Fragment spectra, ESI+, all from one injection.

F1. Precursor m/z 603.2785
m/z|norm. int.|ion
109.0257|2|C4H6NaO2+
127.1115|3|C8H15O+
189.0912|3|C12H13O2+
211.0735|2|
213.0898|3|C14H13O2+
231.1007|5|C14H15O3+
233.0801|4|C13H13O4+
237.0891|7|
249.1113|2|C14H17O4+
255.0992|12|
259.0956|2|C15H15O4+
271.0928|8|C14H16NaO4+
277.1070|7|C15H17O5+
299.0894|19|
311.1273|2|C19H19O4+
317.0996|13|
337.1757|4|C20H26NaO3+
355.1498|2|C19H24NaO5+
355.1894|11|C22H27O4+
377.1939|4|
381.1306|2|C20H22NaO6+
399.1419|6|C20H24NaO7+
399.2130|13|
443.2036|48|
444.2017|2|
503.2242|23|
543.2565|47|
603.2774|100|precursor
ID: [M+Na]+ of C30H44O11; best candidate, uncertain: CC=C(C)C(=O)OC1C(C)=C2C(C1OC(=O)CCCCCCC)C(C)(OC(C)=O)CC(O)C1(O)C2OC(=O)C1(C)O. Likely class: Carboxylic acids and derivatives. Confidence 0.60. Retention time: 205 s.
Candidates for C30H44O11 [M+Na]+, with the chance of each: CC=C(C)C(=O)OC1C(C)=C2C(C1OC(=O)CCCCCCC)C(C)(OC(C)=O)CC(O)C1(O)C2OC(=O)C1(C)O (0.60); CC=C(C)C(=O)OC1C(C)=C2C(C1OC(=O)CCCCCCC)C(C)(OC(C)=O)CC1OC(=O)C(C)(O)C1(O)C2O (0.07); other (0.33)

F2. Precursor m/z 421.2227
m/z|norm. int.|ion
43.0174|76|C2H3O+
57.0695|100|C4H9+
127.1117|32|C8H15O+
131.0858|13|C10H11+
143.0852|64|C11H11+
145.0632|13|C10H9O+
147.0798|60|C10H11O+
159.0785|21|
161.0962|97|C11H13O+
163.0759|13|C10H11O2+
169.0641|13|C12H9O+
171.0795|45|C12H11O+
185.0596|15|C12H9O2+
185.0950|13|C13H13O+
187.1114|18|C13H15O+
189.0908|56|C12H13O2+
199.0744|21|C13H11O2+
203.1059|18|C13H15O2+
213.0917|57|C14H13O2+
215.1055|29|C14H15O2+
229.0827|14|
231.1002|28|C14H15O3+
233.1172|26|C14H17O3+
241.0841|16|
249.1116|13|C14H17O4+
259.0983|19|
277.1062|58|C15H17O5+
377.1967|20|C21H29O6+ loss of C2H4O
ID: Likely formula C23H32O7 ([M+H]+, ion C23H33O7+). Confidence 0.86. Retention time: 206 s.

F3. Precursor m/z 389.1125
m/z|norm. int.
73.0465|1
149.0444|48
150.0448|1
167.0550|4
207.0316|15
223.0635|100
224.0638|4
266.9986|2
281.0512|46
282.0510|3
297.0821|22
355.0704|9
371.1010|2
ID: Likely siloxane background ion. Confidence 0.95. Retention time: 209 s.

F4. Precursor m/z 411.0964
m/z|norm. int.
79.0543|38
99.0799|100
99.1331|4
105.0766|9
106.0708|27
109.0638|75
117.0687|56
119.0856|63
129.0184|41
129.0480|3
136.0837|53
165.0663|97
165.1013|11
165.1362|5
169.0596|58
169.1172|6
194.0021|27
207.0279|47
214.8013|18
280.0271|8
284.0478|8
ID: Likely siloxane background ion. A better scan would help confirm this. Confidence 0.91. Retention time: 210 s.

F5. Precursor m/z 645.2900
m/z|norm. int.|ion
43.0175|40|C2H3O+
43.0538|19|C3H7+
55.0536|17|C4H7+
71.0850|29|C5H11+
83.0492|34|C5H7O+
125.0594|20|C7H9O2+
143.0851|38|C11H11+
147.0800|13|C10H11O+
159.1171|11|C12H15+
160.0882|17|C11H12O+•
161.0955|36|C11H13O+
171.0794|42|C12H11O+
185.0960|27|C13H13O+
189.0909|100|C12H13O2+
193.0624|14|C12H10NaO+
199.0742|13|C13H11O2+
205.0856|18|C12H13O3+
213.0905|49|C14H13O2+
215.1064|19|C14H15O2+
231.1013|44|C14H15O3+
241.0867|12|C15H13O3+
249.1118|12|C14H17O4+
253.0845|12|C16H13O3+
277.1080|22|C15H17O5+
281.1168|11|C18H17O3+
309.1464|18|
325.1396|15|C18H22NaO4+
387.1422|21|
ID: [M+Na]+ of C32H46O12; a weak lead is thapsigargicin, CC=C(C)C(=O)OC1C(C)=C2C(C1OC(=O)CCCCC)C(C)(OC(C)=O)CC(OC(=O)CCC)C1(O)C2OC(=O)C1(C)O or something close to it. Likely class: Carboxylic acids and derivatives. This ion alone may not settle the call. Confidence 0.51. Retention time: 215 s.

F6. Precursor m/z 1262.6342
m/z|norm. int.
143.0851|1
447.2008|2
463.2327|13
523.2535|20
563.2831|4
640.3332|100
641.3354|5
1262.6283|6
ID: Tentative composition C64H96NO24+. This ion alone may not settle the call. Much of the strong signal is not assigned to this ion. Retention time: 215 s.

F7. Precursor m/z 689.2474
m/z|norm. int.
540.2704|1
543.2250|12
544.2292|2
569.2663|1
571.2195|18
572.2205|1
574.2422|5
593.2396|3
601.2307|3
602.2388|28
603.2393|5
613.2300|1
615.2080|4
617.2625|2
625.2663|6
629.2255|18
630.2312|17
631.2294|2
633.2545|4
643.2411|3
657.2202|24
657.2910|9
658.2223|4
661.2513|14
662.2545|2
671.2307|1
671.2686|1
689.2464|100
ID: Losses from the precursor: CO to 661.2513, CH4O to 657.2202, CH2O2 to 643.2411, C2H4O2 to 629.2255. Ranked ion formulas (unconfirmed): C38H38N2NaO9+ (score 0.23, explains 92%); C31H45O15S+ (score 0.08, explains 89%). Retention time: 217 s.

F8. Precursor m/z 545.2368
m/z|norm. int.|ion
43.0169|2|
43.0535|22|C3H7+
55.0538|58|C4H7+
71.0852|30|C5H11+
83.0490|100|C5H7O+
83.0932|3|
99.0427|2|
99.0803|42|C6H11O+
103.0533|1|
109.0654|1|
133.0643|4|C9H9O+
137.0588|4|
147.0431|2|
161.0591|4|C10H9O2+
164.0817|1|
179.0689|2|
189.0901|2|
191.0700|5|C11H11O3+
207.0641|2|
209.0806|6|C11H13O4+
209.1141|21|C10H18NaO3+
210.1180|1|
215.1264|2|
219.1003|1|
235.0574|1|
247.0966|2|
289.1073|3|
445.1818|2|
ID: [M+Na]+ of C27H38O10; best candidate, uncertain: Neohelmanthicin C, CC=C(C)C(=O)OC(c1cc(OC)c2c(c1)OCO2)C(C)OC(=O)C(C)(O)C(C)OC(=O)CCCCC. Confidence 0.58. Retention time: 224 s.
Candidates for C27H38O10 [M+Na]+, with the chance of each: Neohelmanthicin C, CC=C(C)C(=O)OC(c1cc(OC)c2c(c1)OCO2)C(C)OC(=O)C(C)(O)C(C)OC(=O)CCCCC (0.58); other (0.42)

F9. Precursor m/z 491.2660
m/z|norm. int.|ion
57.0692|17|C4H9+
127.1112|46|C8H15O+
143.0855|82|C11H11+
161.0957|58|C11H13O+
169.0641|12|C12H9O+
170.0723|11|C12H10O+•
171.0804|38|C12H11O+
185.0953|14|C13H13O+
189.0905|51|C12H13O2+
199.0751|30|C13H11O2+
205.0859|25|C12H13O3+
213.0906|23|C14H13O2+
215.1063|50|C14H15O2+
217.0853|78|C13H13O3+
231.1012|74|C14H15O3+
233.0801|14|C13H13O4+
241.0868|15|
249.1111|13|C14H17O4+
251.0912|22|C13H15O5+
259.0961|71|C15H15O4+
277.1063|100|C15H17O5+
287.1995|13|C19H27O2+
319.1530|32|C18H23O5+
347.1483|53|C19H23O6+
365.1606|13|C19H25O7+
377.1955|54|C21H29O6+
403.2100|9|C23H31O6+ loss of C4H8O2
491.2636|79|precursor
ID: Likely formula C27H38O8 ([M+H]+, ion C27H39O8+). A better scan would help confirm this. Confidence 0.76. Retention time: 253 s.

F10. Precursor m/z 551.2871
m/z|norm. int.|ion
43.0175|100|C2H3O+
43.0530|17|C3H7+
57.0694|88|C4H9+
125.0594|9|C7H9O2+
127.1094|8|
128.0626|10|
129.0703|22|C10H9+
143.0856|41|C11H11+
147.0801|32|C10H11O+
157.0655|15|
160.0874|35|C11H12O+•
161.0951|45|C11H13O+
171.0807|45|C12H11O+
172.0871|26|C12H12O+•
173.0961|13|C12H13O+
185.0955|20|C13H13O+
187.0747|16|C12H11O2+
187.1108|10|C13H15O+
188.0827|9|
189.0913|49|C12H13O2+
195.0801|11|C14H11O+
199.0741|23|C13H11O2+
205.0845|19|C12H13O3+
213.0901|9|C14H13O2+
215.1081|10|
231.1019|9|C14H15O3+
251.0888|20|C13H15O5+
259.0960|10|C15H15O4+
ID: Likely formula C29H42O10 ([M+H]+, ion C29H43O10+). Confidence 0.79. Retention time: 260 s.

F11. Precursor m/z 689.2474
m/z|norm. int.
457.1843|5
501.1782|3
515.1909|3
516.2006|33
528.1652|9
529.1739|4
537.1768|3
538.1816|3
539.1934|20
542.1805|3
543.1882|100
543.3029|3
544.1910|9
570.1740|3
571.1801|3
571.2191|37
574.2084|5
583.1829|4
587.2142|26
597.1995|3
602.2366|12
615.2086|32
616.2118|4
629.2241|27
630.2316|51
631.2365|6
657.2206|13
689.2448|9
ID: Losses from the precursor: CH4O to 657.2206, C2H4O2 to 629.2241, C6H10O4 to 543.1882. Ranked ion formulas (unconfirmed): C38H38N2NaO9+ (score 0.15, explains 100%). Retention time: 261 s.

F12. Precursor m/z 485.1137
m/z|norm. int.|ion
109.0996|25|C8H13+
126.0901|62|C7H12NO+
126.1131|9|
126.1374|4|
155.0151|36|C7H7O2S+
196.8496|18|
209.0258|100|C10H9O3S+
209.0820|10|
211.0253|22|
230.9789|44|
267.0159|33|
267.0475|5|
270.0216|64|C14H8NO3S+
270.0740|5|
270.1114|4|
271.9955|65|
272.0234|24|
272.0486|5|
272.0787|6|
273.0680|5|
282.0489|73|C15H8F3NNa+
285.0394|21|
305.0008|18|
341.7877|17|
342.1986|7|
400.8525|5|
470.4089|20|
485.1092|32|precursor
ID: Tentative composition C23H21F3N2NaO3S+. This ion alone may not settle the call. Confidence 0.54. Retention time: 263 s.

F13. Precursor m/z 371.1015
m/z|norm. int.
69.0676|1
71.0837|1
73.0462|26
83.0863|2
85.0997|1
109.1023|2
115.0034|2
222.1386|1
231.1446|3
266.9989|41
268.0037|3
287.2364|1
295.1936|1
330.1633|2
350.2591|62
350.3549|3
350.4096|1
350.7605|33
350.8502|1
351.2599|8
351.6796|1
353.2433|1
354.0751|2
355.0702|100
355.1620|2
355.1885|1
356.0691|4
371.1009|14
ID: Likely siloxane background ion. Confidence 0.95. Retention time: 265 s.

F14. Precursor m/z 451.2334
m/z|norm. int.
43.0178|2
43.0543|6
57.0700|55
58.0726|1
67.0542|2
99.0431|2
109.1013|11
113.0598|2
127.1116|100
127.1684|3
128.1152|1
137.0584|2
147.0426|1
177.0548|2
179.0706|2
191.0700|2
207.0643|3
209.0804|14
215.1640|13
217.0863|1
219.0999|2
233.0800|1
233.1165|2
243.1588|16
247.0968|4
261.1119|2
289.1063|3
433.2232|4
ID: Ranked ion formulas (unconfirmed): C24H35O8+ (score 0.76, explains 97%); C25H31N4O4+ (score 0.20, explains 97%). The first would be C24H34O8 as [M+H]+. If C24H35O8+: fragment formulas: 243.1588 C13H23O4+, 215.1640 C12H23O3+, 209.0804 C11H13O4+, 127.1116 C8H15O+, 109.1013 C8H13+, 57.0700 C4H9+, 43.0543 C3H7+. Retention time: 268 s.

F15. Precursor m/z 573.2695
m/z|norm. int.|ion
55.0541|3|
57.0698|1|
83.0491|40|C5H7O+
83.0936|1|
127.1108|2|
215.1635|4|
237.1462|100|
237.2234|4|
238.1490|3|
243.1568|2|
249.1112|2|
283.1506|6|C13H24NaO5+
291.1230|16|C16H19O5+
365.1949|1|
473.2145|39|
474.2181|2|
573.2677|23|precursor
ID: Likely Neohelmanthicin B, CC=C(C)C(=O)OC(c1cc(OC)c2c(c1)OCO2)C(C)OC(=O)C(C)(O)C(C)OC(=O)CCCCCCC (C29H42O10, [M+Na]+). Likely class: Benzodioxoles. Confidence 0.71. Retention time: 269 s.
Candidates for C29H42O10 [M+Na]+, with the chance of each: Neohelmanthicin B, CC=C(C)C(=O)OC(c1cc(OC)c2c(c1)OCO2)C(C)OC(=O)C(C)(O)C(C)OC(=O)CCCCCCC (0.71); other (0.29)

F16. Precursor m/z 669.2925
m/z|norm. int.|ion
587.2276|10|C35H31N4O5+ loss of C2H10O3
619.2552|18|C36H35N4O6+ loss of CH6O2
620.2561|1|
637.2658|59|C36H37N4O7+ loss of CH4O
637.3856|2|
638.2682|4|
669.2922|100|precursor
ID: Tentative composition C37H41N4O8+. Confidence 0.64. Retention time: 274 s.

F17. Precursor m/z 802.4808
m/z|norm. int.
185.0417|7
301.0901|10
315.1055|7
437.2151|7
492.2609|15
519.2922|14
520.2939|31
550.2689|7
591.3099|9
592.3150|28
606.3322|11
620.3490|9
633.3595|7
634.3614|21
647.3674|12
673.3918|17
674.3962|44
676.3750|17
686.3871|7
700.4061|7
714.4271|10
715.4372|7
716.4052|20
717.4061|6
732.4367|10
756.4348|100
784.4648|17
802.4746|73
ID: Losses from the precursor: H2O to 784.4648, C2H6O to 756.4348. Retention time: 278 s.

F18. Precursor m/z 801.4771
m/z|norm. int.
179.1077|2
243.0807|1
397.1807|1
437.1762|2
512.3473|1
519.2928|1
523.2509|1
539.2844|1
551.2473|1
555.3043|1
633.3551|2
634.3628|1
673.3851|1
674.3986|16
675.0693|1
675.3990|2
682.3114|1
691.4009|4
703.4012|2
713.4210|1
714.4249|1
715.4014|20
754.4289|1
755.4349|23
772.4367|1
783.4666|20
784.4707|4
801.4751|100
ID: Losses from the precursor: H2O to 783.4666, C2H6O to 755.4349. Retention time: 281 s.

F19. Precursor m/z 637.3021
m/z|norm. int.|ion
57.0687|24|C4H9+
121.0998|7|C9H13+
131.0829|6|
140.0669|6|
141.0708|10|
147.1143|10|
175.0134|7|
189.1011|7|C11H13N2O+
239.0463|19|
313.1164|7|
331.1875|11|
337.0243|34|
393.0883|31|
421.2568|6|
469.1176|7|
473.2339|11|
491.2457|29|
525.1793|35|
535.2309|14|
536.2396|5|
549.2429|6|C19H38N6NaO11+ loss of C4H8O2
550.2574|100|
559.2347|17|
563.2269|9|C19H36N6NaO12+ loss of C4H10O
573.2328|5|
577.2761|5|C21H42N6NaO11+ loss of C2H4O2
581.2428|30|
605.2808|5|
ID: Tentative composition C23H46N6NaO13+. A better scan would help confirm this. Confidence 0.84. Retention time: 300 s.
Candidates for C23H46N6O13 [M+Na]+, with the chance of each: Neomycin, NCC1OC(OC2C(CO)OC(OC3C(O)C(N)CC(N)C3OC3OC(CN)C(O)C(O)C3N)C2O)C(N)C(O)C1O (0.19); other (0.81)

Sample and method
Organism: Thapsia garganica
Preparation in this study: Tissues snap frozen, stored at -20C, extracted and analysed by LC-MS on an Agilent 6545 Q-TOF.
Data set: Thapsia Chemical Defense
MassIVE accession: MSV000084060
